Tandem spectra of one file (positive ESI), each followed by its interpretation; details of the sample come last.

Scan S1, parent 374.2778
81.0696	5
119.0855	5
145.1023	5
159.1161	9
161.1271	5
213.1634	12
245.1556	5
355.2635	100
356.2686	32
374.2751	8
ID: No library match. Candidate ion formulas, none certain: C22H36N3O2+ (74% of fragment height). Top candidate: [M+H]+ of C22H35N3O2. Under C22H36N3O2+: main product ions: 245.1556 C16H21O2+, 213.1634 C16H21+, 159.1161 C12H15+, 145.1023 C11H13+, 119.0855 C9H11+, 81.0696 C6H9+. It comes off at 3.9 min.

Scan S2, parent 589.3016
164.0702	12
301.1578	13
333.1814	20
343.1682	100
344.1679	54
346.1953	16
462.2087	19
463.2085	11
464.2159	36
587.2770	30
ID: Tentatively C=CC1=C(C)C(CC2=NC(=Cc3[nH]c(CC4NC(=O)C(C)=C4CC)c(C)c3CCC(=O)O)C(CCC(=O)O)=C2C)NC1=O (C33H40N4O6, [M+H]+). Class: Tetrapyrroles and derivatives. A better scan would help confirm this. It comes off at 4.1 min.
Peaks: m/z 464.2159 C26H30N3O5+; m/z 463.2085 C28H31O6+; m/z 462.2087 C31H28NO3+; m/z 346.1953 C15H28N3O6+; m/z 343.1682 C24H23O2+; m/z 333.1814 C18H25N2O4+; m/z 301.1578 C22H21O+; m/z 164.0702 C9H10NO2+
Possible structures for C33H40N4O6 [M+H]+ (probability): C=CC1=C(C)C(CC2=NC(=Cc3[nH]c(CC4NC(=O)C(C)=C4CC)c(C)c3CCC(=O)O)C(CCC(=O)O)=C2C)NC1=O, p=56%; other, p=44%

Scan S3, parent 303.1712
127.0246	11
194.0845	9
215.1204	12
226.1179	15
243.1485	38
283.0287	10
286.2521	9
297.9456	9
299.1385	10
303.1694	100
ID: Composition C17H23N2O3+; not identified further. A better scan would help confirm this. It comes off at 4.2 min.

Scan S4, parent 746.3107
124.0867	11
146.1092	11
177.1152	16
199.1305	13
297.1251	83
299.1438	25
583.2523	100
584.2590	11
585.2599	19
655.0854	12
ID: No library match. Candidate ion formulas, none certain: C32H54NNaO15P+ (80% of fragment height). Neutral losses: C6H10O5 to 584.2590. It comes off at 4.2 min.

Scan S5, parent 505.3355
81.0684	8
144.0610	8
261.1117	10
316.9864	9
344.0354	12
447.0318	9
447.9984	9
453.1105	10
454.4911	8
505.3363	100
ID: Composition C24H50NaO9+; not identified further. This ion alone may not settle the call. It comes off at 4.2 min.

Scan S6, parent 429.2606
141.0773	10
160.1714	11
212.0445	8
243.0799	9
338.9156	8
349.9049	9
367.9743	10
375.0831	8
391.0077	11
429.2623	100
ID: Tentative composition C24H38NaO5+. A better scan would help confirm this. It comes off at 4.2 min.

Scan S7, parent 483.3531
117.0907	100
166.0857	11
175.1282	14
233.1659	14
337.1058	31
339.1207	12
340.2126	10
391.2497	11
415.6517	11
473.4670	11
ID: Tentatively PPG (8), CC(O)COC(C)COC(C)COC(C)COC(C)COC(C)COC(C)COC(C)CO (C24H50O9, [M+H]+). Much of the strong signal is not assigned to this ion. It comes off at 4.3 min.

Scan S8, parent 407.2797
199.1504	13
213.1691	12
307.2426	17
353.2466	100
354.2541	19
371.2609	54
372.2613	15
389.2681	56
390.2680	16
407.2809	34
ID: Tentatively 3-alpha-7-beta-12-keto, CC(CCC(=O)O)C1CCC2C3C(O)CC4CC(O)CCC4(C)C3CC(=O)C12C (C24H38O5, [M+H]+). Class: Steroids and steroid derivatives. It comes off at 4.3 min.
Peaks: m/z 407.2809 C24H39O5+ (precursor); m/z 389.2681 C24H37O4+ loss of H2O; m/z 371.2609 C24H35O3+ loss of 2 H2O; m/z 353.2466 C24H33O2+ loss of 3 H2O; m/z 307.2426 C23H31+
Possible structures for C24H38O5 [M+H]+ (probability): 3-alpha-7-beta-12-keto, CC(CCC(=O)O)C1CCC2C3C(O)CC4CC(O)CCC4(C)C3CC(=O)C12C, p=54%; 3alpha,12beta-Dihydroxy-11-oxo-5beta-cholan-24-oic Acid, CC(CCC(=O)O)C1CCC2C3CCC4CC(O)CCC4(C)C3C(=O)C(O)C12C, p=5%; CC(CCC(=O)O)C1CC(=O)C2C3CCC4CC(O)CCC4(C)C3CC(O)C12C, p=4%; other, p=37%

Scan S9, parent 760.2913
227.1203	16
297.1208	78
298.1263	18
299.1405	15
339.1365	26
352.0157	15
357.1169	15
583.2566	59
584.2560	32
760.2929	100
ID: Tentative composition C39H43N4O12+. The selected precursor is its M+1 isotope peak. It comes off at 4.3 min.

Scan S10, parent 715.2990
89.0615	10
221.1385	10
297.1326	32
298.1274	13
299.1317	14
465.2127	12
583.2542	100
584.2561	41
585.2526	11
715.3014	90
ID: Likely formula C38H42N4O10 ([M+H]+, ion C38H43N4O10+). Class: Tetrapyrroles and derivatives. A better scan would help confirm this. It comes off at 4.3 min.

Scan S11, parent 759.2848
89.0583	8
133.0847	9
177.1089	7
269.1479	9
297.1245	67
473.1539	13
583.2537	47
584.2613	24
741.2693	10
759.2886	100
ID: Tentative composition C39H43N4O12+. A better scan would help confirm this. It comes off at 4.3 min.
Peaks: m/z 759.2886 C39H43N4O12+ (precursor); m/z 297.1245 C17H17N2O3+; m/z 269.1479 C13H21N2O4+

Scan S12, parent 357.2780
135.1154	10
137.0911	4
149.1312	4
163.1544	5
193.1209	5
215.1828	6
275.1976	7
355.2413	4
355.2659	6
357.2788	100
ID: Composition C24H37O2+; not identified further. A better scan would help confirm this. It comes off at 4.4 min.

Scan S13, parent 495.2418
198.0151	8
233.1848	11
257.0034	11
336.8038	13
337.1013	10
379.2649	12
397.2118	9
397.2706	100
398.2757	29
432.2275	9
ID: Likely formula C24H40O7S ([M+Na]+, ion C24H40NaO7S+). A better scan would help confirm this. It comes off at 4.4 min.
Peaks: m/z 397.2706 C24H38NaO3+ loss of H2O4S
Possible structures for C24H40O7S [M+Na]+ (probability): CC(CCC(=O)O)C1CCC2C3CCC4CC(OS(=O)(=O)O)CCC4(C)C3CC(O)C12C, p=18%; Chenodeoxycholic acid sulfate, CC(CCC(=O)O)C1CCC2C3C(OS(=O)(=O)O)CC4CC(O)CCC4(C)C3CCC12C, p=4%; deoxycholic acid 12-sulfate, CC(CCC(=O)O)C1CCC2C3CCC4CC(O)CCC4(C)C3CC(OS(=O)(=O)O)C12C, p=4%; other, p=74%

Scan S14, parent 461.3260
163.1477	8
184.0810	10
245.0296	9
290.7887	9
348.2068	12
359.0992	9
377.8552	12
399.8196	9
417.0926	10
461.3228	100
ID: Tentative composition C28H45O5+. A better scan would help confirm this. It comes off at 4.5 min.

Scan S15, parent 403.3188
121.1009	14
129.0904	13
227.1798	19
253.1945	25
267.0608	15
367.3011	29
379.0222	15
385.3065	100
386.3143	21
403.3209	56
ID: Composition C26H43O3+; not identified further. A better scan would help confirm this. It comes off at 4.5 min.

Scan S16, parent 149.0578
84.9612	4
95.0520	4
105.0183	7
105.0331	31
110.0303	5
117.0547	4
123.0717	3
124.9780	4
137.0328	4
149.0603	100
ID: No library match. No confident formula. It comes off at 4.5 min.

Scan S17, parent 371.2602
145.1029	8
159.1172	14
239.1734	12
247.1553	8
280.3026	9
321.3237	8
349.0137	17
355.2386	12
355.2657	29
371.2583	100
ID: Tentative composition C24H35O3+. A better scan would help confirm this. It comes off at 4.5 min.

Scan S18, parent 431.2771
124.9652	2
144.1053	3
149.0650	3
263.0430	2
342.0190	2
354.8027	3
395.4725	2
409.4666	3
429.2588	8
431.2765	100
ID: Tentative composition C24H40NaO5+. It comes off at 4.5 min.

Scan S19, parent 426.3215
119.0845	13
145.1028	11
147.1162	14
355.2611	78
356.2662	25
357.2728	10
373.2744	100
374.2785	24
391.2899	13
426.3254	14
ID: [M+NH4]+ of C24H40O5; a weak lead is cholic acid, CC(CCC(=O)O)C1CCC2C3C(O)CC4CC(O)CCC4(C)C3CC(O)C12C or something close to it. Class: Steroids and steroid derivatives. It comes off at 4.5 min.
Peaks: m/z 426.3254 C24H44NO5+ (precursor); m/z 373.2744 C24H37O3+ loss of 2 H2O + NH3; m/z 355.2611 C24H35O2+ loss of H9NO3; m/z 147.1162 C11H15+; m/z 119.0845 C9H11+
Possible structures for C24H40O5 [M+NH4]+ (probability): Muricholic acid, CC(CCC(=O)O)C1CCC2C3C(O)C(O)C4CC(O)CCC4(C)C3CCC12C, p=26%; cholic acid, CC(CCC(=O)O)C1CCC2C3C(O)CC4CC(O)CCC4(C)C3CC(O)C12C, p=6%; 1,3,12-Trihydroxycholan-24-oic acid, CC(CCC(=O)O)C1CCC2C3CCC4CC(O)CC(O)C4(C)C3CC(O)C12C, p=4%; other, p=64%

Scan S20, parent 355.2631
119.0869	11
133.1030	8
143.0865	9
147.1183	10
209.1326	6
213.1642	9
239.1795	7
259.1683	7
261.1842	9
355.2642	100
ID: Composition C24H35O2+; not identified further. Possibly formed in the source. It comes off at 4.5 min.

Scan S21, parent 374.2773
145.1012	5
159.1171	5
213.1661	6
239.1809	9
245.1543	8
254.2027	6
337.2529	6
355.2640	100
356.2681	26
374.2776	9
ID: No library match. No confident formula. By mass alone: 159.1171 C12H15+, 145.1012 C11H13+. It comes off at 4.6 min.

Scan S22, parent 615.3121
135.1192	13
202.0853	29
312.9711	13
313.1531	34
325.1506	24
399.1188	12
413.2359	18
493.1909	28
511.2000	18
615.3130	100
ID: Tentative composition C33H44N4NaO6+. A better scan would help confirm this. It comes off at 4.7 min.

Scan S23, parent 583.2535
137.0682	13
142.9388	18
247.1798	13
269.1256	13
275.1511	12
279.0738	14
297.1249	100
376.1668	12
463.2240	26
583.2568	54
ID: Tentative composition C33H35N4O6+. It comes off at 4.7 min.
Peaks: m/z 583.2568 C33H35N4O6+ (precursor); m/z 297.1249 C17H17N2O3+; m/z 279.0738 C11H11N4O5+; m/z 269.1256 C11H17N4O4+; m/z 247.1798 C15H23N2O+

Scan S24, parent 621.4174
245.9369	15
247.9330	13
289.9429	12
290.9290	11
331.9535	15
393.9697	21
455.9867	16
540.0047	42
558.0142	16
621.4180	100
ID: Composition C30H62NaO11+; not identified further. This ion alone may not settle the call. Much of the strong signal is not assigned to this ion. It comes off at 4.8 min.

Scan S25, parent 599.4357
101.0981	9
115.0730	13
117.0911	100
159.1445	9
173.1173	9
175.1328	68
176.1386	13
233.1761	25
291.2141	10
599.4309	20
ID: Tentatively PPG (10), CC(O)COC(C)COC(C)COC(C)COC(C)COC(C)COC(C)COC(C)COC(C)COC(C)CO (C30H62O11, [M+H]+). Class: Organooxygen compounds. It comes off at 4.9 min.
Peaks: m/z 599.4309 C30H63O11+ (precursor); m/z 233.1761 C12H25O4+; m/z 175.1328 C9H19O3+; m/z 173.1173 C9H17O3+; m/z 117.0911 C6H13O2+
Possible structures for C30H62O11 [M+H]+ (probability): PPG (10), CC(O)COC(C)COC(C)COC(C)COC(C)COC(C)COC(C)COC(C)COC(C)COC(C)CO, p=70%; CC(O)COC(C)COC(C)COC(C)COC(C)COCC(C)OCC(C)OCC(C)OCC(C)OCC(C)O, p=17%; other, p=13%

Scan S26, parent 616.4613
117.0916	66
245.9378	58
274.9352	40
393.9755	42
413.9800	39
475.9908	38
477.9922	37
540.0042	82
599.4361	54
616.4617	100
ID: Tentative composition C30H66NO11+. Much of the strong signal is not assigned to this ion. It comes off at 4.9 min.

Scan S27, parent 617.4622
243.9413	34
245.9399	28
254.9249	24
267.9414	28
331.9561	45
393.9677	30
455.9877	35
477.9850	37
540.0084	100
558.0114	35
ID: Tentative composition C30H66NO11+. The selected precursor is its M+1 isotope peak. It comes off at 4.9 min.

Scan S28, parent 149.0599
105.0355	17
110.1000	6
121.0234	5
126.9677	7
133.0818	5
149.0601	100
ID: Tentative composition C9H9O2+. It comes off at 5.0 min.

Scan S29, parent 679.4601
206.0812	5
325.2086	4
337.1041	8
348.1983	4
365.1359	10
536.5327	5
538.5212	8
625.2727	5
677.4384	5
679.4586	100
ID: Tentative composition C33H68NaO12+. This ion alone may not settle the call. It comes off at 5.1 min.

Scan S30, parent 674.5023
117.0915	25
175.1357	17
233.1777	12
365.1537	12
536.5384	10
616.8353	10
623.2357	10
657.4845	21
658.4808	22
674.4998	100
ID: Tentative composition C33H72NO12+. A better scan would help confirm this. It comes off at 5.1 min.

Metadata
Sample origin: Homo sapiens
MS platform: impact
Sample: extract: ethanol-water (9:1); method: C18 reverse phase, ESI positive, Maxis Impact HD; clinical group: healthy; time: day 0; material: feces
Title: Malawi Legume Study
Tags: Stool, metabolomics
